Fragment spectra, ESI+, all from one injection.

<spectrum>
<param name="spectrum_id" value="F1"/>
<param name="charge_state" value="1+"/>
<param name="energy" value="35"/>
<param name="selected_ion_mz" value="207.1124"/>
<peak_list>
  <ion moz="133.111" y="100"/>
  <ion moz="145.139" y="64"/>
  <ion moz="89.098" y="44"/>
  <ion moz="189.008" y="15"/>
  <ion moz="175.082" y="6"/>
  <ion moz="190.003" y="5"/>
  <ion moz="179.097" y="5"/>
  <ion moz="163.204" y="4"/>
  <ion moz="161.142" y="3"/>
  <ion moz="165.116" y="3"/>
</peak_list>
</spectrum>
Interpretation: Ion formula probably C11H15N2O2+. Another ion of the same compound would help confirm this. Some main peaks are unassigned, so the spectrum may be mixed. Retention time: 14.8 min.

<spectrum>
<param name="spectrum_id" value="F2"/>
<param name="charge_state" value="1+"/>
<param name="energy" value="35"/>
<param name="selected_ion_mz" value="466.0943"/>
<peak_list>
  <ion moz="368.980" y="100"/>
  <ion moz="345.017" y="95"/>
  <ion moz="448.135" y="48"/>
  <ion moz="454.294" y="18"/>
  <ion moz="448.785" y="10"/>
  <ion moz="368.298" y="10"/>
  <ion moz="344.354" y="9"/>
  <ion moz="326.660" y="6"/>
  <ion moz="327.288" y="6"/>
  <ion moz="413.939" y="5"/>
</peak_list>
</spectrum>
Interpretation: Reads as inorganic or metal-containing ion. A better scan would help confirm this. Estimated probability 0.78. Retention time: 17.3 min.

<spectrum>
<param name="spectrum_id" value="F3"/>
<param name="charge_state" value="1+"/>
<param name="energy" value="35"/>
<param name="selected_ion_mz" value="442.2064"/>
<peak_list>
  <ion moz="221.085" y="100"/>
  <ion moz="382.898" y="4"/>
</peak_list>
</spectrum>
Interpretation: Reads as siloxane background ion. A better scan would help confirm this. Estimated probability 0.93. Retention time: 15.2 min.

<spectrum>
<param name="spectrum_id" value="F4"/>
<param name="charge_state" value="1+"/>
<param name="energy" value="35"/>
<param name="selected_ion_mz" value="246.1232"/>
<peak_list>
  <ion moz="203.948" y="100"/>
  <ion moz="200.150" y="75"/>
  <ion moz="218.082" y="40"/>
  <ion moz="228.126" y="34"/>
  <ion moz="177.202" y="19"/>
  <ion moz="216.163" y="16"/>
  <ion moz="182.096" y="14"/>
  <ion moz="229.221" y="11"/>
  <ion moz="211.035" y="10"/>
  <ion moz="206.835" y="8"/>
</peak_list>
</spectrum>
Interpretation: Ion formula probably C13H16N3O2+. A better scan would help confirm this. Some main peaks are unassigned, so the spectrum may be mixed. Retention time: 17.0 min.

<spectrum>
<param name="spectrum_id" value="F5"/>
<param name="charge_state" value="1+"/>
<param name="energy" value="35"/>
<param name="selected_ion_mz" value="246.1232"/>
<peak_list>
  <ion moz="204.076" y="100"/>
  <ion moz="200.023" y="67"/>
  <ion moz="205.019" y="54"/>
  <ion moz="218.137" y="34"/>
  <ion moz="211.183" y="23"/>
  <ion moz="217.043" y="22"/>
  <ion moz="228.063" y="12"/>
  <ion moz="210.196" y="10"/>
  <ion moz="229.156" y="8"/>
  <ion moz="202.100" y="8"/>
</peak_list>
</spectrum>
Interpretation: Ion formula probably C13H16N3O2+. A better scan would help confirm this. Some main peaks are unassigned, so the spectrum may be mixed. Retention time: 17.1 min.

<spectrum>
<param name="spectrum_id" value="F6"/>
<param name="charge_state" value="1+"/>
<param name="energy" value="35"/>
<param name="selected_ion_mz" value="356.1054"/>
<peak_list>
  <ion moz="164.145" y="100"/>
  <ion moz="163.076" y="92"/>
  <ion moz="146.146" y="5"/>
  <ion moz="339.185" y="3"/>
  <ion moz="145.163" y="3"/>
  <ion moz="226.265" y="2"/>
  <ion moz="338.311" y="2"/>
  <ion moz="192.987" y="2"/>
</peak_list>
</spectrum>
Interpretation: The ion is C16H19O9+. What was isolated is the M+1 isotope of that ion. Retention time: 16.7 min.

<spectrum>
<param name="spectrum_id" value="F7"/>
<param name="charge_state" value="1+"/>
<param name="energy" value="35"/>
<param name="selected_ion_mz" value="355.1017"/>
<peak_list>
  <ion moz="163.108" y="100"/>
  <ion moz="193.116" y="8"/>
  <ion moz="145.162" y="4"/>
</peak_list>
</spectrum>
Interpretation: The ion is C16H19O9+. A better scan would help confirm this. Some main peaks are unassigned, so the spectrum may be mixed. Retention time: 18.4 min.

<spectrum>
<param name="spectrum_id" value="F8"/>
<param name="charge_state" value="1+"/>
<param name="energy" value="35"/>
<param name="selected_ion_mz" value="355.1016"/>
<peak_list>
  <ion moz="163.056" y="100" ion="C13H7+"/>
  <ion moz="145.119" y="4"/>
  <ion moz="193.186" y="3"/>
</peak_list>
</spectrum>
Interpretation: [M+H]+ of C16H18O9; probably Chlorogenic Acid, O=C(C=Cc1ccc(O)c(O)c1)OC1CC(O)(C(=O)O)CC(O)C1O or a near isomer. A better scan would help confirm this. Estimated probability 0.81. Retention time: 18.3 min.
Chance of each structure for C16H18O9 [M+H]+: Chlorogenic Acid, O=C(C=Cc1ccc(O)c(O)c1)OC1CC(O)(C(=O)O)CC(O)C1O: 0.43 | Cryptochlorogenic acid, O=C(C=Cc1ccc(O)c(O)c1)OC1C(O)CC(O)(C(=O)O)CC1O: 0.10 | 1-Caffeoylquinic acid, O=C(C=Cc1ccc(O)c(O)c1)OC1(C(=O)O)CC(O)C(O)C(O)C1: 0.08 | O=C(C=Cc1ccc(O)c(O)c1)OC1CC(O)C(C(=O)O)C(O)C1O: 0.03 | O=C(C=Cc1ccc(O)c(O)c1)OC(=O)C1(O)CC(O)C(O)C(O)C1: 0.03 | not listed: 0.33

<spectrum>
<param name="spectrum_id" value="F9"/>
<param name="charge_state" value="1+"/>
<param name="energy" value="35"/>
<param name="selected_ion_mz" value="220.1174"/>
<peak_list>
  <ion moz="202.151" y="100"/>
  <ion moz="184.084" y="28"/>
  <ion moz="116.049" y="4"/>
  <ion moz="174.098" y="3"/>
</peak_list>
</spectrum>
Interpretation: The ion is C9H18NO5+. A better scan would help confirm this. Some main peaks are unassigned, so the spectrum may be mixed. Retention time: 15.1 min.

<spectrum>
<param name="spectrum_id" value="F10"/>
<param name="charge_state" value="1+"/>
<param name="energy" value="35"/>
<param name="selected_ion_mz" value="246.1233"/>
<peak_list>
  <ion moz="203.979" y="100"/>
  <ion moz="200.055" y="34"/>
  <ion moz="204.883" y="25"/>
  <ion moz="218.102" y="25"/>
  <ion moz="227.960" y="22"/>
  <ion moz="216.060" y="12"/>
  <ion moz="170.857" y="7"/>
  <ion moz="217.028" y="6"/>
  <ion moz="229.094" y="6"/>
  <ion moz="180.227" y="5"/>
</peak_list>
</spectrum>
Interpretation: Ion formula probably C13H16N3O2+. A better scan would help confirm this. Some main peaks are unassigned, so the spectrum may be mixed. Retention time: 17.0 min.

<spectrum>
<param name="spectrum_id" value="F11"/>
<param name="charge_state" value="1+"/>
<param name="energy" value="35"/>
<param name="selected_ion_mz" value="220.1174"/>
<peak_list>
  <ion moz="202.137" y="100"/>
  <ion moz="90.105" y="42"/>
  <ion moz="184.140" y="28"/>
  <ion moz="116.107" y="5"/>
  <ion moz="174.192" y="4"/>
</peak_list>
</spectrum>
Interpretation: The ion is C9H18NO5+. A better scan would help confirm this. Some main peaks are unassigned, so the spectrum may be mixed. Retention time: 15.2 min.

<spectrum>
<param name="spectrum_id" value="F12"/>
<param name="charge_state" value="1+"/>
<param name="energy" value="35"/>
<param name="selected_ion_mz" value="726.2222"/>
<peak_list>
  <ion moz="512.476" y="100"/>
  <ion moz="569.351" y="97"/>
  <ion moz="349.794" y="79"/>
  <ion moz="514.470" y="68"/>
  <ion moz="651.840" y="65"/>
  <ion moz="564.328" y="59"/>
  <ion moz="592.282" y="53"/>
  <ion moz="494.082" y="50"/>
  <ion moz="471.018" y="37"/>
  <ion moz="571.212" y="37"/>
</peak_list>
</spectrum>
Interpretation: The ion is C32H40NO18+. Another ion of the same compound would help confirm this. Some main peaks are unassigned, so the spectrum may be mixed. Retention time: 16.6 min.

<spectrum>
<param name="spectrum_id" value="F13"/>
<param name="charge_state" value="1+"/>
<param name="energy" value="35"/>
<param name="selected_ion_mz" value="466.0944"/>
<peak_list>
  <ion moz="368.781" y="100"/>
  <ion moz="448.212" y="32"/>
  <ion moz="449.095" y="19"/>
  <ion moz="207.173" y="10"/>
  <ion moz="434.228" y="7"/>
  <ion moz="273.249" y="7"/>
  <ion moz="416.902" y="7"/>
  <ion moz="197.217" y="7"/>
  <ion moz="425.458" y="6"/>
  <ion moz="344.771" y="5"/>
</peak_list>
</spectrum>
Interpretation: Reads as inorganic or metal-containing ion. A better scan would help confirm this. Estimated probability 0.78. Retention time: 17.2 min.

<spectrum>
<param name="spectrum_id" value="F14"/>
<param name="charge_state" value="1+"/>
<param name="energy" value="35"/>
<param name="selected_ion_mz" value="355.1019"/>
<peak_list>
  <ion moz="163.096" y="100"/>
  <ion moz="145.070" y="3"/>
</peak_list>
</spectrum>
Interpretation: The ion is C16H19O9+. A better scan would help confirm this. Retention time: 16.7 min.

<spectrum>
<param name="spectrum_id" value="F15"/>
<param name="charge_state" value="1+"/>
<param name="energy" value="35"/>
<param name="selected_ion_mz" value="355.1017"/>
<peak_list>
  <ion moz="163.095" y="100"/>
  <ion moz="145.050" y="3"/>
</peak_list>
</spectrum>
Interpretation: The ion is C16H19O9+. A better scan would help confirm this. Some main peaks are unassigned, so the spectrum may be mixed. Retention time: 16.7 min.

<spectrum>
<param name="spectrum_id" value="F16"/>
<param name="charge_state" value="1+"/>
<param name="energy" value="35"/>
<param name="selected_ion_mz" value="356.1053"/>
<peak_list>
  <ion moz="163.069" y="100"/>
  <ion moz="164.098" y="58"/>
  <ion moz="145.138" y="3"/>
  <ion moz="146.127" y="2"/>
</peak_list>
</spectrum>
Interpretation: Ion formula probably C16H19O9+. What was isolated is the M+1 isotope of that ion. Retention time: 16.6 min.

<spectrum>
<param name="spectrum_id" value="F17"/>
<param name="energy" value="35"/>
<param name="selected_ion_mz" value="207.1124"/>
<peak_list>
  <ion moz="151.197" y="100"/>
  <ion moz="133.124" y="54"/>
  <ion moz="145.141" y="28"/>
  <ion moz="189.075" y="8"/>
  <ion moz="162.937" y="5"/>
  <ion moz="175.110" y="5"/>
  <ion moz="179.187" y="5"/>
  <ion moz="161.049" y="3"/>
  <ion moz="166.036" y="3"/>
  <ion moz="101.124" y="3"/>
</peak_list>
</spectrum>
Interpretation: Ion formula probably C11H15N2O2+. Another ion of the same compound would help confirm this. Some main peaks are unassigned, so the spectrum may be mixed. Retention time: 14.9 min.

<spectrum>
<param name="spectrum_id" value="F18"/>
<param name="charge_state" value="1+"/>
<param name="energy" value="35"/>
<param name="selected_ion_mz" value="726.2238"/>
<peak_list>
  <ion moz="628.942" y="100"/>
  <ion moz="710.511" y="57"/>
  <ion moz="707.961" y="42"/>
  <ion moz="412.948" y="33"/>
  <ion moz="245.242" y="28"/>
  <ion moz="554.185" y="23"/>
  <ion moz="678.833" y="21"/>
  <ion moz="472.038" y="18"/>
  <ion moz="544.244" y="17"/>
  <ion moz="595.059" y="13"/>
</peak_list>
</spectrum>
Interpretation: The ion is C32H40NO18+. Another ion of the same compound would help confirm this. Some main peaks are unassigned, so the spectrum may be mixed. Retention time: 16.7 min.

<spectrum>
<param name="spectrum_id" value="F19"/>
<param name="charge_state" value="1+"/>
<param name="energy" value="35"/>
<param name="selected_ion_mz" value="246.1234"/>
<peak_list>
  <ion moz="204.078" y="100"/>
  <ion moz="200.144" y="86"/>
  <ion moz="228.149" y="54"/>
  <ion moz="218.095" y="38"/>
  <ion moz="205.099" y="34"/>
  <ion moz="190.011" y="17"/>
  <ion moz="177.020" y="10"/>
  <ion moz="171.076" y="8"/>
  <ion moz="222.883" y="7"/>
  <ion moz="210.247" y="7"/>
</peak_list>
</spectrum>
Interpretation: Ion formula probably C13H16N3O2+. A better scan would help confirm this. Some main peaks are unassigned, so the spectrum may be mixed. Retention time: 17.2 min.

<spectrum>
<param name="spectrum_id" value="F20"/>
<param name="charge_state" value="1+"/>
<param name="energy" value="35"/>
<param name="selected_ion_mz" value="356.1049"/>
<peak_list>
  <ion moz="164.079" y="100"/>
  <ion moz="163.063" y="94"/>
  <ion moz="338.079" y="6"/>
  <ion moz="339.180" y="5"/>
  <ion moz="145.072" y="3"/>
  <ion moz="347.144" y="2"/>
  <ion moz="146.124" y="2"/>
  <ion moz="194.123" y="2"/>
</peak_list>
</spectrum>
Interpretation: Ion formula probably C16H19O9+. What was isolated is the M+1 isotope of that ion. Retention time: 16.7 min.

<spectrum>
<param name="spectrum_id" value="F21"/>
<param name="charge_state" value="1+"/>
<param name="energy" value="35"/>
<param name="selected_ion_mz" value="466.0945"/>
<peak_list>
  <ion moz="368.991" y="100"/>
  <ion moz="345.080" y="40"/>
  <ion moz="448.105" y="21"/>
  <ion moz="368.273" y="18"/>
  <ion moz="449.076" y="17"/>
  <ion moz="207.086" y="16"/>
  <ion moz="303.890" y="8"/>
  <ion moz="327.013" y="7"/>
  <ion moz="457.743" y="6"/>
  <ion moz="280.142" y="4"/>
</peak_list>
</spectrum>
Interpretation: Reads as inorganic or metal-containing ion. A better scan would help confirm this. Estimated probability 0.76. Retention time: 17.3 min.

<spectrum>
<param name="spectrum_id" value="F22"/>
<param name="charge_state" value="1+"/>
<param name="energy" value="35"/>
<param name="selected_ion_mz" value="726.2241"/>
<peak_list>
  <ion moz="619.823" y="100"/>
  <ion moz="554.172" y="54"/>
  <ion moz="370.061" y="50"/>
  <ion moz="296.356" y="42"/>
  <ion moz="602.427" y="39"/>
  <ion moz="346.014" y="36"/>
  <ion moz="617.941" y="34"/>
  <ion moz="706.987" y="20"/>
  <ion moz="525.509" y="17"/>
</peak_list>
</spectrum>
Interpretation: The ion is C32H40NO18+. Another ion of the same compound would help confirm this. Some main peaks are unassigned, so the spectrum may be mixed. Retention time: 16.6 min.

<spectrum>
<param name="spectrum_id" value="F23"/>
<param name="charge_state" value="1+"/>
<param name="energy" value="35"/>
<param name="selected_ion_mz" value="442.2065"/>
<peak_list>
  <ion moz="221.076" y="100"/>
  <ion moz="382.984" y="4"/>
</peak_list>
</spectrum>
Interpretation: Reads as siloxane background ion. A better scan would help confirm this. Estimated probability 0.93. Retention time: 14.9 min.

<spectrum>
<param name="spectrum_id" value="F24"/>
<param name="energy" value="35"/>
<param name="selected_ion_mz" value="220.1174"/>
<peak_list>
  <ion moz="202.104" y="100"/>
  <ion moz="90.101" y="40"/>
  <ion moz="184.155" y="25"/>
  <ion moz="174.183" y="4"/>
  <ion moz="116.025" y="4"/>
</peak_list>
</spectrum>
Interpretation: The ion is C9H18NO5+. A better scan would help confirm this. Retention time: 15.2 min.

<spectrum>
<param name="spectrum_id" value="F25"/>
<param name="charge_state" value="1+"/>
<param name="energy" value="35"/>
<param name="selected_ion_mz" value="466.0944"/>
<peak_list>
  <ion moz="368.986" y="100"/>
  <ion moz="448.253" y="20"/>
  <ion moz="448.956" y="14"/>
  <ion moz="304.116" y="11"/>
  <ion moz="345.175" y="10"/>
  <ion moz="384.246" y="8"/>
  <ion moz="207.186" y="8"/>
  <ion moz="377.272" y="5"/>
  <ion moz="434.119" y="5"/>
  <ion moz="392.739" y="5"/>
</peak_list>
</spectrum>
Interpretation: Reads as inorganic or metal-containing ion. A better scan would help confirm this. Estimated probability 0.77. Retention time: 17.2 min.

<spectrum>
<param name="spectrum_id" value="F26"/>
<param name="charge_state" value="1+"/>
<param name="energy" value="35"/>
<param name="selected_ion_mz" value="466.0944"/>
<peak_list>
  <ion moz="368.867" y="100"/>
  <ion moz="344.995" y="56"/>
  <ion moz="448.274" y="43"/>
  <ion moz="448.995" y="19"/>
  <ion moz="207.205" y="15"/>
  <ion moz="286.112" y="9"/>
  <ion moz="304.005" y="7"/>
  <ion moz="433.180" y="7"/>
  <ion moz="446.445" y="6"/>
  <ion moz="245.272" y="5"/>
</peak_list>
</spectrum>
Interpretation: Reads as inorganic or metal-containing ion. A better scan would help confirm this. Estimated probability 0.78. Retention time: 17.3 min.

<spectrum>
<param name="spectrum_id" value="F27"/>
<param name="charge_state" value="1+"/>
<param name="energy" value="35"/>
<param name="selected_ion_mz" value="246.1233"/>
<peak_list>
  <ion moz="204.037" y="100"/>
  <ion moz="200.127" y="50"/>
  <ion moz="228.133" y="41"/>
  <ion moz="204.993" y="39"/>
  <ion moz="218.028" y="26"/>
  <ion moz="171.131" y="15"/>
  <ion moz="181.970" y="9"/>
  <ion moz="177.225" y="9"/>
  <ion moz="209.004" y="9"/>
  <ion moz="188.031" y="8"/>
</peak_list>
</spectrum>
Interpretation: Ion formula probably C13H16N3O2+. A better scan would help confirm this. Some main peaks are unassigned, so the spectrum may be mixed. Retention time: 17.1 min.

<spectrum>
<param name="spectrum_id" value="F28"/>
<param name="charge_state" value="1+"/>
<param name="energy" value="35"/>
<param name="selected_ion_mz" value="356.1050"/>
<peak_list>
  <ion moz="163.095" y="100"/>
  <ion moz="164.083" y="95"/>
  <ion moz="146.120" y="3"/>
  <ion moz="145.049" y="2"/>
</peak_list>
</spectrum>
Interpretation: Ion formula probably C16H19O9+. What was isolated is the M+1 isotope of that ion. Retention time: 16.7 min.

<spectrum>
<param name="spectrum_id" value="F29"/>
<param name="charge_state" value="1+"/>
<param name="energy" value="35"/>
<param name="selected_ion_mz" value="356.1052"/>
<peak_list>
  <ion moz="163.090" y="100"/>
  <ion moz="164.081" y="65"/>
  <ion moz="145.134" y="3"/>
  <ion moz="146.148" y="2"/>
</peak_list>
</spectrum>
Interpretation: The ion is C16H19O9+. What was isolated is the M+1 isotope of that ion. Retention time: 16.6 min.

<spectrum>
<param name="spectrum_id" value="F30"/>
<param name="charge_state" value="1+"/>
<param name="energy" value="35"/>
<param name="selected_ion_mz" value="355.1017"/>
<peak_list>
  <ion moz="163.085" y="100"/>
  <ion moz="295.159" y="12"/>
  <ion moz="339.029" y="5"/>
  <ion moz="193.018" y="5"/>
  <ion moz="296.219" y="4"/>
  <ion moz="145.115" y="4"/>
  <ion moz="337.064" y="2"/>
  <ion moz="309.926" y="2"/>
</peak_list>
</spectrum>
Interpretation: The ion is C16H19O9+. A better scan would help confirm this. Some main peaks are unassigned, so the spectrum may be mixed. Retention time: 16.8 min.

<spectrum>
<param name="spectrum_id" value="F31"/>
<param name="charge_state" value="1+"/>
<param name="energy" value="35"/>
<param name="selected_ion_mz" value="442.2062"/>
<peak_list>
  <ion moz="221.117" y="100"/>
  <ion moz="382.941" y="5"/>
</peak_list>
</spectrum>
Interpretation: Reads as siloxane background ion. A better scan would help confirm this. Estimated probability 0.93. Retention time: 15.0 min.

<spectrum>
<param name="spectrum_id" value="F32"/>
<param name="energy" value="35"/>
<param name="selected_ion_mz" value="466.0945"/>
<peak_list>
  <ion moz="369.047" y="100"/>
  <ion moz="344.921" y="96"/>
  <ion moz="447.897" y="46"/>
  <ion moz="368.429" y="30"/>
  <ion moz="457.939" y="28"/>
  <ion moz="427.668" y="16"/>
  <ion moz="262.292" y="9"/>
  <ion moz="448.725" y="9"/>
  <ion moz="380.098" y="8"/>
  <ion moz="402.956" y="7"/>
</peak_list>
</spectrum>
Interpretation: Reads as inorganic or metal-containing ion. A better scan would help confirm this. Estimated probability 0.77. Retention time: 17.4 min.

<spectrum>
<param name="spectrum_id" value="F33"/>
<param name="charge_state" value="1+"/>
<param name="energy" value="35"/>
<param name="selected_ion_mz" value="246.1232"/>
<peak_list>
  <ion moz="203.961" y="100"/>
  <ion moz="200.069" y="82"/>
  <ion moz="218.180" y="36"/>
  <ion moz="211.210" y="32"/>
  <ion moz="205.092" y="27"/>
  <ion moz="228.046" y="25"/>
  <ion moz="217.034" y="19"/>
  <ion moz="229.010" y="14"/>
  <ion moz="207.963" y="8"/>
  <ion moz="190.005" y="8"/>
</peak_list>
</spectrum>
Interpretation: Ion formula probably C13H16N3O2+. A better scan would help confirm this. Some main peaks are unassigned, so the spectrum may be mixed. Retention time: 17.1 min.

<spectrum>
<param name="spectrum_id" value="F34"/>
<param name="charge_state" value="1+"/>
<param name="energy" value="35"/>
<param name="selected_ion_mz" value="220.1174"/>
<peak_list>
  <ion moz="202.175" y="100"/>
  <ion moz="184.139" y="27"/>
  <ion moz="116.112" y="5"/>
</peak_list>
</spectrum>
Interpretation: Ion formula probably C9H18NO5+. Some main peaks are unassigned, so the spectrum may be mixed. Retention time: 15.1 min.

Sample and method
Organism listed for the study: Brassica oleracea var. capitata
Acquired on: LTQ-FT (Thermo Fisher Scientific)
Run details: cultivar: Kanroku; tissue: leaf; organism: Brassica oleracea var. capitata
Project: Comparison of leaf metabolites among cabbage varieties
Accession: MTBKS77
